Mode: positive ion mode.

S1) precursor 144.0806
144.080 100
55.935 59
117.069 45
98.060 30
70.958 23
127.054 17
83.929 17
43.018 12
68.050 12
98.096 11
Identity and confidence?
Composition C10H10N+; not identified further.

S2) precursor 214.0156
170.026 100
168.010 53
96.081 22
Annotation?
Mass differences fit CO2 to 170.026, CH2O2 to 168.010. No formula scored well. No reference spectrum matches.

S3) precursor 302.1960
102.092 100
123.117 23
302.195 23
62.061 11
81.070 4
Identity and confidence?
[M+H]+ of C15H27NO5; best candidate, uncertain: CC1(C)CC(OC(=O)CCC(=O)O)CC(C)(C)N1CCO. (p = 0.65).
Peak assignments: m/z 302.195 C15H28NO5+ precursor | m/z 123.117 C9H15+ (C6H13NO5 lost) | m/z 102.092 C5H12NO+ | m/z 81.070 C6H9+ | m/z 62.061 C2H8NO+
Structure candidates for C15H27NO5 [M+H]+, most likely first: CC1(C)CC(OC(=O)CCC(=O)O)CC(C)(C)N1CCO (0.65) | CC1(C)CC(O)CC(C)(C)N1CCOC(=O)CCC(=O)O (0.05) | CCON1C(C)(C)CC(OC(=O)CCC(=O)O)CC1(C)C (0.04) | CC(O)N1C(C)(C)CC(OC(=O)CCC(=O)O)CC1(C)C (0.03) | other (0.23)

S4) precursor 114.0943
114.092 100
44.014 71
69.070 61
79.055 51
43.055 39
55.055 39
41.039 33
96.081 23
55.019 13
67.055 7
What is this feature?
No formula scored well. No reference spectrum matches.

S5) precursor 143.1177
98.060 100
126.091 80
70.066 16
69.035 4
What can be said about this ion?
Likely 1-(3-aminopropyl)pyrrolidin-2-one, NCCCN1CCCC1=O (C7H14N2O, [M+H]+). Likely class: Pyrrolidines. (p = 0.76).
Peak assignments: m/z 126.091 C7H12NO+ (NH3 lost) | m/z 98.060 C5H8NO+ (C2H7N lost) | m/z 70.066 C4H8N+ pyrrolinium (proline/pyrrolidine immonium)
Structure candidates for C7H14N2O [M+H]+, most likely first: 1-(3-aminopropyl)pyrrolidin-2-one, NCCCN1CCCC1=O (0.76) | other (0.24)

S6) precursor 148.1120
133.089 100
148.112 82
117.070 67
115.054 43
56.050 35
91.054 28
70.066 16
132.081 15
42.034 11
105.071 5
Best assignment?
Composition C10H14N+; not identified further. (p = 1.00).
Peak assignments: m/z 148.112 C10H14N+ precursor | m/z 132.081 C9H10N+ (CH4 lost) | m/z 117.070 C9H9+ (CH5N lost) | m/z 105.071 C8H9+ (C2H5N lost) | m/z 91.054 C7H7+ (C3H7N lost) | m/z 70.066 C4H8N+ (C6H6 lost) | m/z 56.050 C3H6N+ (C7H8 lost) | m/z 42.034 C2H4N+ (C8H10 lost)
Structure candidates, most likely first: Ephedrine, CNC(C)C(O)c1ccccc1 as [M+H-H2O]+ (0.30) | N-methyl-1-phenylprop-1-en-2-amine, CNC(C)=Cc1ccccc1 as [M+H]+ (0.11) | N-methyl-1-phenylcyclopropan-1-amine, CNC1(c2ccccc2)CC1 as [M+H]+ (0.10) | other (0.49)

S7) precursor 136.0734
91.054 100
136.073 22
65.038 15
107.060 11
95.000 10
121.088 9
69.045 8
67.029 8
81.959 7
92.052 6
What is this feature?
Fragments with one fitting formula: 107.060 C6H7N2+, 91.054 C7H7+, 69.045 C3H5N2+, 67.029 C3H3N2+, 65.038 C5H5+. Commonly read as 91.054 (benzyl or tropylium), though other structures fit. No formula scored well. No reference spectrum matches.

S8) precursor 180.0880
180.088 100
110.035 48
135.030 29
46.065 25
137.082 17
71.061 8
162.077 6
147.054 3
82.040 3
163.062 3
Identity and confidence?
[M+H]+ of C7H9N5O; best candidate, uncertain: CN(C)c1nc2nc[nH]c2c(=O)[nH]1. (p = 0.61).
Peak assignments: m/z 180.088 C7H10N5O+ precursor | m/z 163.062 C7H7N4O+ (NH3 lost) | m/z 162.077 C7H8N5+ (H2O lost) | m/z 137.082 C6H9N4+ (HNCO lost) | m/z 135.030 C5H3N4O+ (C2H7N lost) | m/z 110.035 C4H4N3O+ (C3H6N2 lost) | m/z 82.040 C3H4N3+ (C4H6N2O lost) | m/z 71.061 C3H7N2+ (C4H3N3O lost)
Structure candidates for C7H9N5O [M+H]+, most likely first: CN(C)c1nc2nc[nH]c2c(=O)[nH]1 (0.61) | other (0.39)

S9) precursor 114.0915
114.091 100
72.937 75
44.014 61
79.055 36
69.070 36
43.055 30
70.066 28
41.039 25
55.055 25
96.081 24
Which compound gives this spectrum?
[M+H]+ of C6H11NO: Caprolactam, OC1=NCCCCC1. Likely class: Lactams. (p = 0.93).
Peak assignments: m/z 114.091 C6H12NO+ precursor | m/z 96.081 C6H10N+ (H2O lost) | m/z 79.055 C6H7+ (H2O + NH3 lost) | m/z 70.066 C4H8N+ (C2H4O lost) | m/z 69.070 C5H9+ (CH3NO lost) | m/z 55.055 C4H7+ (C2H5NO lost) | m/z 44.014 CH2NO+ (C5H10 lost) | m/z 43.055 C3H7+ (C3H5NO lost) | m/z 41.039 C3H5+ (C3H7NO lost)
Structure candidates for C6H11NO [M+H]+, most likely first: Caprolactam, OC1=NCCCCC1 (0.93) | other (0.07)

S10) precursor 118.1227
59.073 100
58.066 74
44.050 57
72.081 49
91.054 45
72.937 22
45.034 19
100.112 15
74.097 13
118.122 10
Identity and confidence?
Likely N,N-Diethylethanolamine, CCN(CC)CCO (C6H15NO, [M+H]+). Likely class: Organonitrogen compounds. (p = 0.78).
Peak assignments: m/z 118.122 C6H16NO+ precursor | m/z 100.112 C6H14N+ (H2O lost) | m/z 74.097 C4H12N+ (C2H4O lost) | m/z 72.081 C4H10N+ (C2H6O lost) | m/z 58.066 C3H8N+ (C3H8O lost) | m/z 45.034 C2H5O+ (C4H11N lost) | m/z 44.050 C2H6N+ (C4H10O lost)
Structure candidates for C6H15NO [M+H]+, most likely first: N,N-Diethylethanolamine, CCN(CC)CCO (0.78) | other (0.22)

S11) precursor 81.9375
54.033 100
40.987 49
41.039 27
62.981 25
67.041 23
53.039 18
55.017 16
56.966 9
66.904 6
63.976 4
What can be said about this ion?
No formula scored well. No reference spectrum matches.

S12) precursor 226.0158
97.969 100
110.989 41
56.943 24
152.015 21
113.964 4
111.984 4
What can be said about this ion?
Likely inorganic or metal-containing ion. (p = 0.80).

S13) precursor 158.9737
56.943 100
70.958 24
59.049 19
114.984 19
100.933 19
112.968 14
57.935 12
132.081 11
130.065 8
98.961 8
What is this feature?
Likely inorganic or metal-containing ion. (p = 0.80).

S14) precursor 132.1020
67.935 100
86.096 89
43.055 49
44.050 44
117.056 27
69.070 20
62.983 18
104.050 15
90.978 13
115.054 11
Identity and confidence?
Mass differences fit CH2O2 to 86.096. Fragments with one fitting formula: 86.096 C5H12N+, 69.070 C5H9+, 43.055 C3H7+. Commonly read as 86.096 (leucine or isoleucine immonium), though other structures fit. No formula scored well. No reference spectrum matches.

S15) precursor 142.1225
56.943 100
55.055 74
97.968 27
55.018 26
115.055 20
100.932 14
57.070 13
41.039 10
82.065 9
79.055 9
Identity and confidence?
Composition C8H16NO+; not identified further. Some main peaks are unassigned, so the spectrum may be mixed.

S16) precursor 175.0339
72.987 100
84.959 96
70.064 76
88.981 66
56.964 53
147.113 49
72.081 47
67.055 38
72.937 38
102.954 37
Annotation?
No formula scored well. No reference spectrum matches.

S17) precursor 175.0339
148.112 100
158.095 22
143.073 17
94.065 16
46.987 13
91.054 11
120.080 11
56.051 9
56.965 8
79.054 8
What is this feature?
No formula scored well. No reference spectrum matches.

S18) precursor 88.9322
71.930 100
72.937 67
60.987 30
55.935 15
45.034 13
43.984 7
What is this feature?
Likely inorganic or metal-containing ion. (p = 0.80).

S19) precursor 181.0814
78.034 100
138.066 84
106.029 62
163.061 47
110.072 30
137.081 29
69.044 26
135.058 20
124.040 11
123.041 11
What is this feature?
Fragments with one fitting formula: 138.066 C6H8N3O+, 78.034 C5H4N+. No formula scored well. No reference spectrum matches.

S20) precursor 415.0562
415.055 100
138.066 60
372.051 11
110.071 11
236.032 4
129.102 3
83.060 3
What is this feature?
Mass differences fit HNCO to 372.051. Fragments with one fitting formula: 138.066 C6H8N3O+, 110.071 C5H8N3+. Commonly read as 110.071 (histidine immonium), though other structures fit. No formula scored well. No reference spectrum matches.

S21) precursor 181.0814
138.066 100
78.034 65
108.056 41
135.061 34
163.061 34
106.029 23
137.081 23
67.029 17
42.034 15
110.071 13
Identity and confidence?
Fragments with one fitting formula: 138.066 C6H8N3O+, 110.071 C5H8N3+, 78.034 C5H4N+, 42.034 C2H4N+. No formula scored well. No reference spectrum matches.

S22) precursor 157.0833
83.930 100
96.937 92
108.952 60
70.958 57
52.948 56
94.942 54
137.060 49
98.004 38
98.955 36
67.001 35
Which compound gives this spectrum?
No formula scored well. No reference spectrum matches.

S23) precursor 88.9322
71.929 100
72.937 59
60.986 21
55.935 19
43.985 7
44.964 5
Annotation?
Likely inorganic or metal-containing ion. (p = 0.80).

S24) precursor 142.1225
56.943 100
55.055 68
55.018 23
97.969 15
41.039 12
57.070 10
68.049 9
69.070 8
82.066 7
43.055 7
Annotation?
Composition C8H16NO+; not identified further. Some main peaks are unassigned, so the spectrum may be mixed.

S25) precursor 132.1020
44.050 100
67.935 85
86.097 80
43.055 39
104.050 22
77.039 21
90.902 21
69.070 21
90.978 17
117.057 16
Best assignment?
Mass differences fit CH2O2 to 86.097. Fragments with one fitting formula: 86.097 C5H12N+, 69.070 C5H9+. Commonly read as 86.097 (leucine or isoleucine immonium), though other structures fit. No formula scored well. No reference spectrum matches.

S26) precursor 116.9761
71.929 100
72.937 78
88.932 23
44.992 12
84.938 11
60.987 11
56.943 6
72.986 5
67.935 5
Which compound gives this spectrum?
Likely inorganic or metal-containing ion. (p = 0.80).

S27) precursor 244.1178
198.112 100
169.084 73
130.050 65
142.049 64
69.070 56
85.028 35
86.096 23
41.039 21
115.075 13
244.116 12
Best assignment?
Likely formula C11H17NO5 ([M+H]+, ion C11H18NO5+). Likely class: Carboxylic acids and derivatives. (p = 0.81).
Peak assignments: m/z 244.116 C11H18NO5+ precursor | m/z 198.112 C10H16NO3+ (CH2O2 lost) | m/z 142.049 C6H8NO3+ (C5H10O2 lost) | m/z 130.050 C5H8NO3+ (C6H10O2 lost) | m/z 115.075 C6H11O2+ (C5H7NO3 lost) | m/z 86.096 C5H12N+ (C6H6O5 lost) | m/z 85.028 C4H5O2+ (C7H13NO3 lost) | m/z 69.070 C5H9+ (C6H9NO5 lost) | m/z 41.039 C3H5+
Structure candidates for C11H17NO5 [M+H]+, most likely first: CC(C)CC(C(=O)O)N1CC(C(=O)O)CC1=O (0.37) | CCC(C)C(C(=O)O)N1CC(C(=O)O)CC1=O (0.05) | other (0.58)

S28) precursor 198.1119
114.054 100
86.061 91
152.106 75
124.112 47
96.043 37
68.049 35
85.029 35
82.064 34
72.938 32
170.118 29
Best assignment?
Ion formula probably C10H16NO3+. (p = 0.80).
Peak assignments: m/z 152.106 C9H14NO+ (CH2O2 lost) | m/z 124.112 C8H14N+ (C2H2O3 lost) | m/z 114.054 C5H8NO2+ (C5H8O lost) | m/z 96.043 C5H6NO+ (C5H10O2 lost) | m/z 82.064 C5H8N+ (C5H8O3 lost) | m/z 68.049 C4H6N+ (C6H10O3 lost)

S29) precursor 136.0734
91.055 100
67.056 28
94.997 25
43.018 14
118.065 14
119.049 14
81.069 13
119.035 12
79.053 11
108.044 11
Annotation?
Fragments with one fitting formula: 118.065 C8H8N+, 81.069 C6H9+, 79.053 C6H7+, 43.018 C2H3O+. No formula scored well. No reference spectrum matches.

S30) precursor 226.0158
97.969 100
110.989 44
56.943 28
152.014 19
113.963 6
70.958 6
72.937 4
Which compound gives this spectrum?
Likely inorganic or metal-containing ion. (p = 0.80).

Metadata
Source: Homo sapiens
MS platform: 6545 Q-TOF LC/MS
Study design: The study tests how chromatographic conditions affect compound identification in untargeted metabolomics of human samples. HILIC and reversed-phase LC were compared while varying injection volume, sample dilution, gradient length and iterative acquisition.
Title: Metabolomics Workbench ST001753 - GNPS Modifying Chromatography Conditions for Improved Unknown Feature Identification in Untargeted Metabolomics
